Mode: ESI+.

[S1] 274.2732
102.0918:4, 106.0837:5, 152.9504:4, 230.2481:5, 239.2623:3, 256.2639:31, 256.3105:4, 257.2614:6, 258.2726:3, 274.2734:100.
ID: Tentative composition C16H36NO2+. Observed at 13.9 min.
Peak formulas, by exact mass: 274.2734 C16H36NO2+ (precursor) | 256.2639 C16H34NO+ (loss of H2O) | 230.2481 C14H32NO+ (loss of C2H4O) | 102.0918 C5H12NO+

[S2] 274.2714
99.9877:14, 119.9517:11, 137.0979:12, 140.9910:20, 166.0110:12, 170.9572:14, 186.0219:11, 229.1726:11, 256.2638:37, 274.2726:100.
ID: Tentative composition C16H36NO2+. A better scan would help confirm this. Some main peaks are unassigned, so the spectrum may be mixed. Observed at 17.9 min.

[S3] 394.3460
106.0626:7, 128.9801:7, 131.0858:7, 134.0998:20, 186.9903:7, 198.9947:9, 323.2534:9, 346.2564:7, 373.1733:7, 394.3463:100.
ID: Tentative composition C28H44N+. A better scan would help confirm this. Observed at 18.8 min.

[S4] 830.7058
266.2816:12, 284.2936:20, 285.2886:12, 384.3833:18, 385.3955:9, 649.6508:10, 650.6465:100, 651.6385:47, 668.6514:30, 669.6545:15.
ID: C48H96NO9+; most likely C48H95NO9 as [M+H]+. No structure assigned. Observed at 18.9 min.
Peak formulas, by exact mass: 668.6514 C42H86NO4+ | 651.6385 C46H83O+ | 650.6465 C42H84NO3+ | 649.6508 C43H85O3+ | 384.3833 C24H50NO2+ | 284.2936 C18H38NO+ | 266.2816 C18H36N+

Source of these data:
Species: Homo sapiens
Acquired on: maXis
Study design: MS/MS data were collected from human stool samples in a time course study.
Method: maXis instrument, MS/MS
Material: stool
Study: Human Stool Study from Human Stool
Repository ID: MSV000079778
